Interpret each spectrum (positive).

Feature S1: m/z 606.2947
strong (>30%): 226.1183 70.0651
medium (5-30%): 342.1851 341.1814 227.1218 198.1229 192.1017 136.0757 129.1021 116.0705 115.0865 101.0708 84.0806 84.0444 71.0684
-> C28H41N6O9+; most likely C28H40N6O9 as [M+H]+. No structure assigned. Class: Polypeptides. What was isolated is the M+1 isotope of that ion. Estimated probability 0.91. It comes off at 3.3 min.

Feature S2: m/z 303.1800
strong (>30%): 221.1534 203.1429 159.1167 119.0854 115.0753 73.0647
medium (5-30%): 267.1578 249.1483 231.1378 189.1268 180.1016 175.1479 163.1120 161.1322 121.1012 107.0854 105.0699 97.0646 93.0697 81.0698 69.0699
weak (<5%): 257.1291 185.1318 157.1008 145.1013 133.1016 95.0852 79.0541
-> C15H27O6+; most likely C15H26O6 as [M+H]+. No structure assigned. Estimated probability 0.74. It comes off at 4.3 min.
Fragment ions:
- 267.1578 C15H23O4+ loss of 2 H2O
- 249.1483 C15H21O3+ loss of 3 H2O
- 231.1378 C15H19O2+ loss of H8O4
- 221.1534 C14H21O2+ loss of CH6O4
- 203.1429 C14H19O+ loss of CH8O5
- 189.1268 C13H17O+ loss of C2H10O5
- 185.1318 C14H17+ loss of CH10O6
- 175.1479 C13H19+ loss of C2H8O6
- 163.1120 C11H15O+ loss of C4H12O5
- 161.1322 C12H17+ loss of C3H10O6
- 159.1167 C12H15+ loss of C3H12O6
- 121.1012 C9H13+ loss of C6H14O6
- 119.0854 C9H11+ loss of C6H16O6
- 115.0753 C6H11O2+ loss of C9H16O4
- 107.0854 C8H11+ loss of C7H16O6
- 105.0699 C8H9+ loss of C7H18O6
- 97.0646 C6H9O+
- 95.0852 C7H11+
- 93.0697 C7H9+
- 81.0698 C6H9+
- 73.0647 C4H9O+
- 69.0699 C5H9+

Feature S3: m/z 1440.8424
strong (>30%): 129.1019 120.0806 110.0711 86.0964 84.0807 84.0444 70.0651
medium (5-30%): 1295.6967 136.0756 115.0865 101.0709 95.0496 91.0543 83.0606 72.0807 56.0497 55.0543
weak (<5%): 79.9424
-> Low-mass fragments fit 136.0756 C8H10NO+, 129.1019 C6H13N2O+, 120.0806 C8H10N+, 115.0865 C5H11N2O+, 110.0711 C5H8N3+, 101.0709 C4H9N2O+, 95.0496 C6H7O+, 91.0543 C7H7+, 86.0964 C5H12N+, 84.0807 C5H10N+, 84.0444 C4H6NO+, 83.0606 C4H7N2+, 72.0807 C4H10N+, 70.0651 C4H8N+, 56.0497 C3H6N+, 55.0543 C4H7+. It comes off at 4.9 min.

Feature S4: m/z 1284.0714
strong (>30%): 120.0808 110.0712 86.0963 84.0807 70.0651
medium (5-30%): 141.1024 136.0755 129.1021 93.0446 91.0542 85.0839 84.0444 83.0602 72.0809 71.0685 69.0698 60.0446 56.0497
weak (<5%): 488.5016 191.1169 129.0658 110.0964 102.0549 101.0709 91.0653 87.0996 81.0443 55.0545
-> Low-mass fragments fit 141.1024 C7H13N2O+, 136.0755 C8H10NO+, 129.1021 C6H13N2O+, 120.0808 C8H10N+, 110.0712 C5H8N3+, 93.0446 C5H5N2+, 91.0542 C7H7+, 86.0963 C5H12N+, 84.0807 C5H10N+, 84.0444 C4H6NO+, 83.0602 C4H7N2+, 72.0809 C4H10N+, 70.0651 C4H8N+, 69.0698 C5H9+, 60.0446 C2H6NO+, 56.0497 C3H6N+. It comes off at 4.7 min.

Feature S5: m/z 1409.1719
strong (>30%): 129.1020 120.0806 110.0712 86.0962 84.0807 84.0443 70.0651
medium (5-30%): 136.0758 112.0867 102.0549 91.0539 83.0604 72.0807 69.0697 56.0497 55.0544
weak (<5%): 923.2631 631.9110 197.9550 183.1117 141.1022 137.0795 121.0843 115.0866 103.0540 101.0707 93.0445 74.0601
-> Low-mass fragments fit 136.0758 C8H10NO+, 129.1020 C6H13N2O+, 120.0806 C8H10N+, 112.0867 C5H10N3+, 110.0712 C5H8N3+, 102.0549 C4H8NO2+, 91.0539 C7H7+, 86.0962 C5H12N+, 84.0807 C5H10N+, 84.0443 C4H6NO+, 83.0604 C4H7N2+, 72.0807 C4H10N+, 70.0651 C4H8N+, 69.0697 C5H9+, 56.0497 C3H6N+, 55.0544 C4H7+. It comes off at 4.9 min.

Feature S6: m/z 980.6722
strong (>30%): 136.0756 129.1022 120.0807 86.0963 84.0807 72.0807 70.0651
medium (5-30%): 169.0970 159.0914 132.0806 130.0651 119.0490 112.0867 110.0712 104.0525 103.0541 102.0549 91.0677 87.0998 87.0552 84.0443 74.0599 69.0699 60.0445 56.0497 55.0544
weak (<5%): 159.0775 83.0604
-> Low-mass fragments fit 169.0970 C8H13N2O2+, 159.0914 C10H11N2+, 136.0756 C8H10NO+, 132.0806 C9H10N+, 130.0651 C9H8N+, 129.1022 C6H13N2O+, 120.0807 C8H10N+, 112.0867 C5H10N3+, 110.0712 C5H8N3+, 103.0541 C8H7+, 102.0549 C4H8NO2+, 87.0552 C3H7N2O+, 86.0963 C5H12N+, 84.0807 C5H10N+, 84.0443 C4H6NO+, 74.0599 C3H8NO+, 72.0807 C4H10N+, 70.0651 C4H8N+, 69.0699 C5H9+, 60.0445 C2H6NO+, 56.0497 C3H6N+, 55.0544 C4H7+. It comes off at 5.0 min.

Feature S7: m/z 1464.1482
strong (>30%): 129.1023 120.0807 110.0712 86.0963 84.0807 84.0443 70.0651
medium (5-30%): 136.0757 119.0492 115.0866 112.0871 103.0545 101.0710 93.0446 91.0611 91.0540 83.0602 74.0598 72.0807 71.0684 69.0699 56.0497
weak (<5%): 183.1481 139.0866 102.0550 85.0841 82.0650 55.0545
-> Low-mass fragments fit 136.0757 C8H10NO+, 129.1023 C6H13N2O+, 120.0807 C8H10N+, 115.0866 C5H11N2O+, 112.0871 C5H10N3+, 110.0712 C5H8N3+, 103.0545 C8H7+, 101.0710 C4H9N2O+, 93.0446 C5H5N2+, 91.0540 C7H7+, 86.0963 C5H12N+, 84.0807 C5H10N+, 84.0443 C4H6NO+, 83.0602 C4H7N2+, 74.0598 C3H8NO+, 72.0807 C4H10N+, 70.0651 C4H8N+, 69.0699 C5H9+, 56.0497 C3H6N+. It comes off at 4.9 min.

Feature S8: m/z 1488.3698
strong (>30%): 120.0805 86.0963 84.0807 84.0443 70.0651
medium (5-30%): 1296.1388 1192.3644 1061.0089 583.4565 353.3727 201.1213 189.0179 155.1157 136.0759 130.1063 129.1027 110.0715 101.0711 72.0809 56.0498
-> Low-mass fragments fit 136.0759 C8H10NO+, 129.1027 C6H13N2O+, 120.0805 C8H10N+, 110.0715 C5H8N3+, 101.0711 C4H9N2O+, 86.0963 C5H12N+, 84.0807 C5H10N+, 84.0443 C4H6NO+, 72.0809 C4H10N+, 70.0651 C4H8N+, 56.0498 C3H6N+. It comes off at 5.0 min.

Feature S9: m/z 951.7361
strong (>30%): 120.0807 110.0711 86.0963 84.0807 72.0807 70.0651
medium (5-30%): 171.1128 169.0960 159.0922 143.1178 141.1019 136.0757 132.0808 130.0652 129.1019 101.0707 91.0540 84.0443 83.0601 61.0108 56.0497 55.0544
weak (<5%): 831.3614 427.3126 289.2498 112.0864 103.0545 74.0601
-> Low-mass fragments fit 171.1128 C8H15N2O2+, 143.1178 C7H15N2O+, 141.1019 C7H13N2O+, 136.0757 C8H10NO+, 132.0808 C9H10N+, 130.0652 C9H8N+, 129.1019 C6H13N2O+, 120.0807 C8H10N+, 110.0711 C5H8N3+, 101.0707 C4H9N2O+, 91.0540 C7H7+, 86.0963 C5H12N+, 84.0807 C5H10N+, 84.0443 C4H6NO+, 83.0601 C4H7N2+, 72.0807 C4H10N+, 70.0651 C4H8N+, 56.0497 C3H6N+, 55.0544 C4H7+. It comes off at 5.1 min.

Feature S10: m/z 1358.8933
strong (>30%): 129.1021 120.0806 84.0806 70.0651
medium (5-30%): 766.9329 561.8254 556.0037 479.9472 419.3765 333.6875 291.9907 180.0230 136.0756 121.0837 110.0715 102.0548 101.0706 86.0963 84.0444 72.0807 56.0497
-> Low-mass fragments fit 136.0756 C8H10NO+, 129.1021 C6H13N2O+, 120.0806 C8H10N+, 110.0715 C5H8N3+, 102.0548 C4H8NO2+, 101.0706 C4H9N2O+, 86.0963 C5H12N+, 84.0806 C5H10N+, 84.0444 C4H6NO+, 72.0807 C4H10N+, 70.0651 C4H8N+, 56.0497 C3H6N+. It comes off at 5.0 min.

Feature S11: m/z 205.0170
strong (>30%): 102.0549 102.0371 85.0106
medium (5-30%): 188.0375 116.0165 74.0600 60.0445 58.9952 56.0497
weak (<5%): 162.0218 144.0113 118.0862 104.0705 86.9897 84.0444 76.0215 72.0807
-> Reads as inorganic or metal-containing ion. This scan alone may not settle the call. Estimated probability 0.78. It comes off at 1.1 min.

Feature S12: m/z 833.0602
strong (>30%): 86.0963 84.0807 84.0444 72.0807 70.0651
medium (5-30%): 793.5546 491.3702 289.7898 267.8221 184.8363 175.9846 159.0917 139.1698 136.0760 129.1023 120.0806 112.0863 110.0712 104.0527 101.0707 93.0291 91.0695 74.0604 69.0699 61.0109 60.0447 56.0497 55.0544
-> Low-mass fragments fit 159.0917 C10H11N2+, 136.0760 C8H10NO+, 129.1023 C6H13N2O+, 120.0806 C8H10N+, 112.0863 C5H10N3+, 110.0712 C5H8N3+, 101.0707 C4H9N2O+, 86.0963 C5H12N+, 84.0807 C5H10N+, 84.0444 C4H6NO+, 74.0604 C3H8NO+, 72.0807 C4H10N+, 70.0651 C4H8N+, 69.0699 C5H9+, 60.0447 C2H6NO+, 56.0497 C3H6N+, 55.0544 C4H7+. It comes off at 5.1 min.

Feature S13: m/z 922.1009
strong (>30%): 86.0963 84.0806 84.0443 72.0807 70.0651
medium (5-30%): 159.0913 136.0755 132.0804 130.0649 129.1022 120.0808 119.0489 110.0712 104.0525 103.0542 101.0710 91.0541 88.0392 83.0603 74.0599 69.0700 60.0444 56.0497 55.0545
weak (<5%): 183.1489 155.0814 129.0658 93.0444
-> Low-mass fragments fit 159.0913 C10H11N2+, 136.0755 C8H10NO+, 132.0804 C9H10N+, 130.0649 C9H8N+, 129.1022 C6H13N2O+, 120.0808 C8H10N+, 110.0712 C5H8N3+, 103.0542 C8H7+, 101.0710 C4H9N2O+, 91.0541 C7H7+, 88.0392 C3H6NO2+, 86.0963 C5H12N+, 84.0806 C5H10N+, 84.0443 C4H6NO+, 83.0603 C4H7N2+, 74.0599 C3H8NO+, 72.0807 C4H10N+, 70.0651 C4H8N+, 69.0700 C5H9+, 60.0444 C2H6NO+, 56.0497 C3H6N+, 55.0545 C4H7+. It comes off at 5.1 min.

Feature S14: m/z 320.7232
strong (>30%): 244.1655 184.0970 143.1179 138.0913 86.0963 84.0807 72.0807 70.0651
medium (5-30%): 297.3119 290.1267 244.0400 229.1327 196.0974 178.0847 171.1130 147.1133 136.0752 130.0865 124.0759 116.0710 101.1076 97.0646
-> Low-mass fragments fit 116.0710 C5H10NO2+, 101.1076 C5H13N2+, 97.0646 C6H9O+, 86.0963 C5H12N+, 84.0807 C5H10N+, 72.0807 C4H10N+, 70.0651 C4H8N+. It comes off at 3.8 min.

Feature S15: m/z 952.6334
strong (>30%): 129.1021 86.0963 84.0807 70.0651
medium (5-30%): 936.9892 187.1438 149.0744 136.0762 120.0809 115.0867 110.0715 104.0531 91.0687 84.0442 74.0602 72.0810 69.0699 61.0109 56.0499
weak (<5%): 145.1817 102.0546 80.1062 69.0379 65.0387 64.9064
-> Best ion formula, uncertain: C48H86N7O12+. This ion alone may not settle the call. Estimated probability 0.63. It comes off at 4.5 min.
Fragment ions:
- 187.1438 C9H19N2O2+
- 136.0762 C8H10NO+
- 129.1021 C6H13N2O+
- 120.0809 C8H10N+
- 115.0867 C5H11N2O+
- 110.0715 C5H8N3+
- 102.0546 C4H8NO2+
- 86.0963 C5H12N+
- 84.0807 C5H10N+
- 84.0442 C4H6NO+
- 74.0602 C3H8NO+
- 72.0810 C4H10N+
- 70.0651 C4H8N+
- 69.0699 C5H9+
- 56.0499 C3H6N+

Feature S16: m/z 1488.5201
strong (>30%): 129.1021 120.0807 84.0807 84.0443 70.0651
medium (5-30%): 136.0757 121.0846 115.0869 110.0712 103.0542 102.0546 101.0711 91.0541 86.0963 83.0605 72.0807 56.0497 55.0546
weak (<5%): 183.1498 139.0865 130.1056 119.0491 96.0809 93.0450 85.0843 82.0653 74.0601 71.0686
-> Low-mass fragments fit 136.0757 C8H10NO+, 129.1021 C6H13N2O+, 120.0807 C8H10N+, 115.0869 C5H11N2O+, 110.0712 C5H8N3+, 103.0542 C8H7+, 102.0546 C4H8NO2+, 101.0711 C4H9N2O+, 91.0541 C7H7+, 86.0963 C5H12N+, 84.0807 C5H10N+, 84.0443 C4H6NO+, 83.0605 C4H7N2+, 72.0807 C4H10N+, 70.0651 C4H8N+, 56.0497 C3H6N+, 55.0546 C4H7+. It comes off at 5.0 min.

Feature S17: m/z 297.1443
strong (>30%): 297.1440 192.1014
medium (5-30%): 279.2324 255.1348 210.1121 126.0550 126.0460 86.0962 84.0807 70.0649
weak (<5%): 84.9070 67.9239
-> C14H21N2O5+; most likely C14H20N2O5 as [M+H]+. No structure assigned. Class: Carboxylic acids and derivatives. This scan alone may not settle the call. Estimated probability 0.88. It comes off at 2.5 min.
Fragment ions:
- 297.1440 C14H21N2O5+ (precursor)
- 210.1121 C11H16NO3+ loss of C3H5NO2
- 192.1014 C11H14NO2+ loss of C3H7NO3
- 126.0550 C6H8NO2+ loss of C8H13NO3
- 86.0962 C5H12N+
- 84.0807 C5H10N+
- 70.0649 C4H8N+

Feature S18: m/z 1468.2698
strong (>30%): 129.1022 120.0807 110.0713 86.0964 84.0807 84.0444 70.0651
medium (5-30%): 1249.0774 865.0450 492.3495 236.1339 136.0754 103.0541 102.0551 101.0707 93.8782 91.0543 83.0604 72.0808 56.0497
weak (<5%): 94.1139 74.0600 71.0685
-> Low-mass fragments fit 136.0754 C8H10NO+, 129.1022 C6H13N2O+, 120.0807 C8H10N+, 110.0713 C5H8N3+, 103.0541 C8H7+, 102.0551 C4H8NO2+, 101.0707 C4H9N2O+, 91.0543 C7H7+, 86.0964 C5H12N+, 84.0807 C5H10N+, 84.0444 C4H6NO+, 83.0604 C4H7N2+, 72.0808 C4H10N+, 70.0651 C4H8N+, 56.0497 C3H6N+. It comes off at 5.0 min.

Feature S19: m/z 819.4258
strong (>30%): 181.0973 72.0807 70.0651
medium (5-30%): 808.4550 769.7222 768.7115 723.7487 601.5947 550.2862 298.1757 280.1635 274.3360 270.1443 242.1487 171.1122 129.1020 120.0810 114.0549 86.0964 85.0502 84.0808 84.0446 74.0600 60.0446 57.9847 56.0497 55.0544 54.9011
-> Low-mass fragments fit 129.1020 C6H13N2O+, 120.0810 C8H10N+, 114.0549 C5H8NO2+, 86.0964 C5H12N+, 84.0808 C5H10N+, 84.0446 C4H6NO+, 74.0600 C3H8NO+, 72.0807 C4H10N+, 70.0651 C4H8N+, 60.0446 C2H6NO+, 56.0497 C3H6N+, 55.0544 C4H7+. It comes off at 4.7 min.

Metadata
Organism or sample type: Mus musculus
MS platform: Q Exactive
Sample metadata: extract: 70% methanol; genotype: wild type; material: cecum
Dataset: BAAT knockout mouse metabolome
MassIVE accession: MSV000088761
